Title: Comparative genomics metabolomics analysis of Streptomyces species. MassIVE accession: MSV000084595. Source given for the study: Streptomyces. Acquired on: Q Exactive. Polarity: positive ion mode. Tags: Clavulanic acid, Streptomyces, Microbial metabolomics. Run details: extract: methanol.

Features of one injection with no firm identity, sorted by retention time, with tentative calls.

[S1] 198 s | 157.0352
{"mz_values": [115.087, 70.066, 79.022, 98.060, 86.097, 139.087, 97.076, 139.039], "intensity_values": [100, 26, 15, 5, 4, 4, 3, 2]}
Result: No confident formula. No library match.

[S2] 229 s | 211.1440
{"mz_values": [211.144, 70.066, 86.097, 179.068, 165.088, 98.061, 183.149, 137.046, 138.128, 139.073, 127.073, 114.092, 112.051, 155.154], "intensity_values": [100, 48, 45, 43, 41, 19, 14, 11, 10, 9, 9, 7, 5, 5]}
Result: [M+H]+ of C11H18N2O2; a weak lead is Cyclo(proline-leucine), CC(C)CC1NC(=O)C2CCCN2C1=O or something close to it. Likely class: Carboxylic acids and derivatives. Estimated probability 0.58.
Possible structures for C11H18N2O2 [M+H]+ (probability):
  Cyclo(proline-leucine), CC(C)CC1NC(=O)C2CCCN2C1=O, p=0.58
  other, p=0.42
Fragment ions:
  211.144 precursor
  183.149 C10H19N2O+ (CO lost)
  155.154 C9H19N2+ (C2O2 lost)
  138.128 C9H16N+ (C2H3NO2 lost)
  114.092 C6H12NO+ (C5H7NO lost)
  98.061 C5H8NO+ (C6H11NO lost)
  86.097 C5H12N+ (C6H7NO2 lost)
  70.066 C4H8N+ (C7H11NO2 lost)

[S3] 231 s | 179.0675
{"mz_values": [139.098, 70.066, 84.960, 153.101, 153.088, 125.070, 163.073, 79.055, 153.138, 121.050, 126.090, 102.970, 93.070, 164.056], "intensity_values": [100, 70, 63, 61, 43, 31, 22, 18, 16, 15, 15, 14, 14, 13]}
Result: Fragments with one fitting formula: 93.070 C7H9+. No confident formula. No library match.

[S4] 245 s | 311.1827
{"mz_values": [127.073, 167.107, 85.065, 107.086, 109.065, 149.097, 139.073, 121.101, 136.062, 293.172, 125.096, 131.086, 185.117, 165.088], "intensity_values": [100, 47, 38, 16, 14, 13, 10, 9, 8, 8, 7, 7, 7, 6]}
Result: Ranked ion formulas (unconfirmed): C13H23N6O3+, score 0.84; C15H28NaO5+, score 0.11. Assuming C13H23N6O3+: fragments: 293.172 C13H21N6O2+, 165.088 C6H9N6+, 136.062 C5H6N5+, 125.096 C8H13O+, 121.101 C9H13+, 109.065 C7H9O+, 107.086 C8H11+, 85.065 C5H9O+. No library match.

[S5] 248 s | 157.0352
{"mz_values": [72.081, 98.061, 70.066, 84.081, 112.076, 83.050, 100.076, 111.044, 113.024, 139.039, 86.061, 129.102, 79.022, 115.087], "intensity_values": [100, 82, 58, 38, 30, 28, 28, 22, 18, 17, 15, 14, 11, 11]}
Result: Fragments with one fitting formula: 86.061 C4H8NO+. No confident formula. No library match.

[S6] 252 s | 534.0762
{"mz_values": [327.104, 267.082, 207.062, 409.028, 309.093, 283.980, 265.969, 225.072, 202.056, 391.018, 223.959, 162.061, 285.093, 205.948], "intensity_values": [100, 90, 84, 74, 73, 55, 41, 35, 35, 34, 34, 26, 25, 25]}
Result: No confident formula. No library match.

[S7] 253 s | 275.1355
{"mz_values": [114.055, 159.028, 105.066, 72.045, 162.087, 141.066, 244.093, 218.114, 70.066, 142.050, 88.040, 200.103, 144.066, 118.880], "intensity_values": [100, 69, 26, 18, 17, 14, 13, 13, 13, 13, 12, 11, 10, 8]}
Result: Likely formula C10H18N4O5 ([M+H]+, ion C10H19N4O5+). A better scan would help confirm this. Estimated probability 0.75.
Fragment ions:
  244.093 C9H14N3O5+ (CH5N lost)
  218.114 C8H16N3O4+ (C2H3NO lost)
  200.103 C8H14N3O3+ (C2H5NO2 lost)
  159.028 C4H5N3O4+•
  144.066 C6H10NO3+ (C4H9N3O2 lost)
  142.050 C6H8NO3+ (C4H11N3O2 lost)
  141.066 C6H9N2O2+ (C4H10N2O3 lost)
  114.055 C5H8NO2+ (C5H11N3O3 lost)
  105.066 C3H9N2O2+ (C7H10N2O3 lost)
  88.040 C3H6NO2+ (C7H13N3O3 lost)
  72.045 C3H6NO+
  70.066 C4H8N+

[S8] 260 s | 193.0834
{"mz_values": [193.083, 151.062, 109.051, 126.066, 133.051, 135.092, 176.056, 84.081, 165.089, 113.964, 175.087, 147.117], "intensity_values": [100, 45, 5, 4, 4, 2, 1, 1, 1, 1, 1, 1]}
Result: Tentative composition C7H9N6O+. Estimated probability 0.51.
Fragment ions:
  193.083 precursor
  151.062 C6H7N4O+ (CH2N2 lost)
  133.051 C6H5N4+ (CH4N2O lost)
  126.066 C5H8N3O+ (C2HN3 lost)
  109.051 C4H5N4+ (C3H4N2O lost)

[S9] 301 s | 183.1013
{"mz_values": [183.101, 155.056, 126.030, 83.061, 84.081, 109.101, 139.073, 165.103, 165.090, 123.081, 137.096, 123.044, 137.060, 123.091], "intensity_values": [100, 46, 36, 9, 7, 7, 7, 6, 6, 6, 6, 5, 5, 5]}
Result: Mass differences fit CH2O2 to 137.096, C2H6O to 137.060, C2H4O2 to 123.081, C2H2O3 to 109.101. Fragments with one fitting formula: 137.096 C9H13O+, 123.091 C7H11N2+, 123.081 C8H11O+, 123.044 C7H7O2+, 109.101 C8H13+. No confident formula. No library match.

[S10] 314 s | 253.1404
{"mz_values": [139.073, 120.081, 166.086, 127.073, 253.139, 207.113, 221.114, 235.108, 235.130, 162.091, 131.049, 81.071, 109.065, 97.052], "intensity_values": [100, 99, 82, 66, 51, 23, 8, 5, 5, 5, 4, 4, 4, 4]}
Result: The ion at 127.073 would be the monomer if this is a proton-bound dimer. No confident formula. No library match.

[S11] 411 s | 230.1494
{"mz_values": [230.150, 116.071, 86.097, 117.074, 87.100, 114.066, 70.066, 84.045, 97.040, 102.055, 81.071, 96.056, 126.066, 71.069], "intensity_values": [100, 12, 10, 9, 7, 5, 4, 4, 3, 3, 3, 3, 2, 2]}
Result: Fragments with one fitting formula: 126.066 C5H8N3O+, 116.071 C5H10NO2+, 114.066 C4H8N3O+, 102.055 C4H8NO2+, 97.040 C4H5N2O+, 96.056 C4H6N3+, 86.097 C5H12N+, 84.045 C4H6NO+, 81.071 C6H9+, 70.066 C4H8N+. No confident formula. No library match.

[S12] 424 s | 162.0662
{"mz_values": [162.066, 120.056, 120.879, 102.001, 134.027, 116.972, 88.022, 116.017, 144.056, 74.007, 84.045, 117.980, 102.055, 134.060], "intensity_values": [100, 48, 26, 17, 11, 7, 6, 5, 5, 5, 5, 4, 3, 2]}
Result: Likely formula C8H7N3O ([M+H]+, ion C8H8N3O+).

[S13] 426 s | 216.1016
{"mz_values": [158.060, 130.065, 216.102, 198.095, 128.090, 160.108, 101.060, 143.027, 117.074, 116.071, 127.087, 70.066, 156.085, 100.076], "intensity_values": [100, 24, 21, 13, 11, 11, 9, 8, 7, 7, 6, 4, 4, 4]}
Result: Ion formula C13H14NO2+; adduct and structure open. A better scan would help confirm this. Estimated probability 0.97.
Fragment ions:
  216.102 precursor
  158.060 C10H8NO+ (C3H6O lost)
  130.065 C9H8N+ (C4H6O2 lost)
  116.071 C5H10NO2+ (C8H4 lost)
  101.060 C5H9O2+ (C8H5N lost)
  70.066 C4H8N+ (C9H6O2 lost)

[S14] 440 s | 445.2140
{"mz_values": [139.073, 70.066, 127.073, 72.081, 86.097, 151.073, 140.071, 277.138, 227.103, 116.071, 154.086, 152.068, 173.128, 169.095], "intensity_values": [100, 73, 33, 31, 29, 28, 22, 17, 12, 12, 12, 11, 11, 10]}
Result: Fragments with one fitting formula: 140.071 C7H10NO2+, 116.071 C5H10NO2+, 86.097 C5H12N+, 72.081 C4H10N+. No confident formula. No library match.

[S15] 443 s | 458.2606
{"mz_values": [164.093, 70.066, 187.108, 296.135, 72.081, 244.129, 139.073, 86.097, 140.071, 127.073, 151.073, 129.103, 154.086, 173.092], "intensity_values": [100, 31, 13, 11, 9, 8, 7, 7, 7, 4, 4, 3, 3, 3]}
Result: Fragments with one fitting formula: 164.093 C7H10N5+, 140.071 C7H10NO2+, 86.097 C5H12N+, 72.081 C4H10N+, 70.066 C4H8N+. Ranked ion formulas (unconfirmed): C20H36N5O7+, score 0.16. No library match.

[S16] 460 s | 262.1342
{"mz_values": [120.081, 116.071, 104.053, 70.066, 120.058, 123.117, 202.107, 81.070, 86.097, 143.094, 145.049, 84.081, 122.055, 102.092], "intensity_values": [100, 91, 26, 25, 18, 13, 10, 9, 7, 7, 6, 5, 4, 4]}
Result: Fragments with one fitting formula: 123.117 C9H15+, 120.081 C8H10N+, 86.097 C5H12N+, 81.070 C6H9+, 70.066 C4H8N+. No confident formula. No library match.

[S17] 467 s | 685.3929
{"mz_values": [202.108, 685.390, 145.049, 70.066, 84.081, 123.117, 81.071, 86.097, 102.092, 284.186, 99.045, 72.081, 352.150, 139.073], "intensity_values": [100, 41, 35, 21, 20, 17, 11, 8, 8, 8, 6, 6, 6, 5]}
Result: Tentative composition C34H57N2O12+. Estimated probability 0.67.
Possible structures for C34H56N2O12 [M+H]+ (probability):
  CC1(C)CC(OC(=O)CCC(=O)OC2CC(C)(C)N(CCOC(=O)CCC(=O)O)C(C)(C)C2)CC(C)(C)N1CCOC(=O)CCC(=O)O (in silico), p=0.19
  other, p=0.81
Fragment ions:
  685.390 precursor
  284.186 C15H26NO4+
  202.108 C9H16NO4+
  145.049 C6H9O4+
  123.117 C9H15+
  102.092 C5H12NO+
  99.045 C5H7O2+
  86.097 C5H12N+
  84.081 C5H10N+
  81.071 C6H9+
  72.081 C4H10N+
  70.066 C4H8N+

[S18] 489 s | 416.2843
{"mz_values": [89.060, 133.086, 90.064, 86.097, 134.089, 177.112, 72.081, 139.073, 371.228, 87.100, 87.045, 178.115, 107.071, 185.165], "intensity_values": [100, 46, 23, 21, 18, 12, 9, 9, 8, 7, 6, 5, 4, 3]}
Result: Tentative composition C18H42NO9+. Likely class: Organooxygen compounds. Estimated probability 0.84.
Fragment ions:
  371.228 C16H35O9+ (C2H7N lost)
  177.112 C8H17O4+
  133.086 C6H13O3+
  89.060 C4H9O2+
  87.045 C4H7O2+

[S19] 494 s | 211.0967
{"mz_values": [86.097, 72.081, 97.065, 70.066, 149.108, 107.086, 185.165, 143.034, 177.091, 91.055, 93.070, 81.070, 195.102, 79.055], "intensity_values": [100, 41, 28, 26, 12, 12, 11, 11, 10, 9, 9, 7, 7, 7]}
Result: Mass differences fit C5H8 to 143.034. Fragments with one fitting formula: 107.086 C8H11+, 97.065 C6H9O+, 93.070 C7H9+, 91.055 C7H7+, 81.070 C6H9+, 79.055 C6H7+, 72.081 C4H10N+, 70.066 C4H8N+. No confident formula. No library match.

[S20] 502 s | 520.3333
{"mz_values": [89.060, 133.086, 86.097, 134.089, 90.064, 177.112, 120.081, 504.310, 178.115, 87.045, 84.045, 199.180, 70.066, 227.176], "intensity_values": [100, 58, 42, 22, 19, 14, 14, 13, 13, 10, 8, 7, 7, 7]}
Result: Tentative composition C22H50NO12+. Likely class: Organooxygen compounds. Estimated probability 0.81.
Fragment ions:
  177.112 C8H17O4+
  133.086 C6H13O3+
  89.060 C4H9O2+
  87.045 C4H7O2+

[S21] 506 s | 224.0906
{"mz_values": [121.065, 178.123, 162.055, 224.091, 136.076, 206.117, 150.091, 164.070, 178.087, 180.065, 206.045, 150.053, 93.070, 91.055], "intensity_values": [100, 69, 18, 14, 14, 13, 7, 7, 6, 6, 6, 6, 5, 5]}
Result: Fragments with one fitting formula: 136.076 C8H10NO+, 121.065 C8H9O+, 93.070 C7H9+. No confident formula. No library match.

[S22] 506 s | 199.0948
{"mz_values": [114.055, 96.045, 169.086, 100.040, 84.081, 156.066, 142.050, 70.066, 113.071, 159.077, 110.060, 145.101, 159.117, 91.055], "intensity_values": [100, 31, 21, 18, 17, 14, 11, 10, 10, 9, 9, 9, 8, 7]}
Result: Fragments with one fitting formula: 159.077 C6H11N2O3+, 156.066 C7H10NO3+, 145.101 C11H13+, 142.050 C6H8NO3+, 70.066 C4H8N+. No confident formula. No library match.

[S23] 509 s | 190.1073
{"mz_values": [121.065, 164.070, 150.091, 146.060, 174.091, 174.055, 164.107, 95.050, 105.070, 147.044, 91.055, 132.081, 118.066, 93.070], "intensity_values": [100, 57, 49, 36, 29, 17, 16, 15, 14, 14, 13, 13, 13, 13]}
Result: Tentative composition C8H16NO4+. Much of the strong signal is not assigned to this ion.

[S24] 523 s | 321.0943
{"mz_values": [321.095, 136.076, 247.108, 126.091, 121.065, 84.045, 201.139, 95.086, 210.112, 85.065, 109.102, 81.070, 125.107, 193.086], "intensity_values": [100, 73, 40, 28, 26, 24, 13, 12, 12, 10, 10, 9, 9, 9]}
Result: Fragments with one fitting formula: 136.076 C8H10NO+, 126.091 C7H12NO+, 125.107 C7H13N2+, 121.065 C8H9O+, 109.102 C8H13+, 95.086 C7H11+, 85.065 C5H9O+, 84.045 C4H6NO+, 81.070 C6H9+. Ranked ion formulas (unconfirmed): C12H13N6O5+, score 0.43. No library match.

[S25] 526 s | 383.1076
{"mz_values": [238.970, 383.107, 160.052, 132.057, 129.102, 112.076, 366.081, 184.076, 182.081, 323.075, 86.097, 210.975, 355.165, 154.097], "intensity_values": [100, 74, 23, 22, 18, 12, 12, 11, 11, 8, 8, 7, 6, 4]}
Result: Mass differences fit NH3 to 366.081. Fragments with one fitting formula: 129.102 C6H13N2O+, 112.076 C6H10NO+, 86.097 C5H12N+. Ranked ion formulas (unconfirmed): C16H24BrN4O2+, score 0.19. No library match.

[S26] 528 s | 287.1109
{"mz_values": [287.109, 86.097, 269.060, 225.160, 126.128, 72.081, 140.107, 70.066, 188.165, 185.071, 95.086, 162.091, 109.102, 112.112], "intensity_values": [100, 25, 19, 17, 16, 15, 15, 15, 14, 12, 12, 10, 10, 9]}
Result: Fragments with one fitting formula: 162.091 C10H12NO+, 140.107 C8H14NO+, 112.112 C7H14N+, 109.102 C8H13+, 95.086 C7H11+, 86.097 C5H12N+, 72.081 C4H10N+, 70.066 C4H8N+. No confident formula. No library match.

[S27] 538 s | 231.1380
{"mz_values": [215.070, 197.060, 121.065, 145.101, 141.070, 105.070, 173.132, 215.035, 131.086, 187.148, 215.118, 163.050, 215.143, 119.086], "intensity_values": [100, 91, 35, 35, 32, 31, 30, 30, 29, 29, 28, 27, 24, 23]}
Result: Mass differences fit CO2 to 187.148. Fragments with one fitting formula: 173.132 C13H17+, 145.101 C11H13+, 141.070 C11H9+, 131.086 C10H11+, 121.065 C8H9O+, 119.086 C9H11+, 105.070 C8H9+. No confident formula. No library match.

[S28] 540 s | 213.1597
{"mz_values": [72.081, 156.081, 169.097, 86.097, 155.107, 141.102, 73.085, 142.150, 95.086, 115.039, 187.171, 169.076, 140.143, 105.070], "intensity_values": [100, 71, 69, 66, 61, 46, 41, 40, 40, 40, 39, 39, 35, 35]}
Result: Tentative composition C11H21N2O2+. Estimated probability 0.79.
Fragment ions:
  169.097 C8H13N2O2+ (C3H8 lost)
  155.107 C9H15O2+ (C2H6N2 lost)
  141.102 C7H13N2O+ (C4H8O lost)
  140.143 C9H18N+ (C2H3NO2 lost)
  105.070 C8H9+ (C3H12N2O2 lost)
  95.086 C7H11+ (C4H10N2O2 lost)
  86.097 C5H12N+ (C6H9NO2 lost)
  72.081 C4H10N+ (C7H11NO2 lost)

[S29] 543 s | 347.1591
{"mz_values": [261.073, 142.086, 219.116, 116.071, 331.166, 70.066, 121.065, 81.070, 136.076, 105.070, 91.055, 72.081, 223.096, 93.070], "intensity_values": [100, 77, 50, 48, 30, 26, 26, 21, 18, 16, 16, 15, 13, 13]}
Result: Fragments with one fitting formula: 142.086 C7H12NO2+, 136.076 C8H10NO+, 121.065 C8H9O+, 116.071 C5H10NO2+, 105.070 C8H9+, 93.070 C7H9+, 91.055 C7H7+, 81.070 C6H9+, 72.081 C4H10N+, 70.066 C4H8N+. No confident formula. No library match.
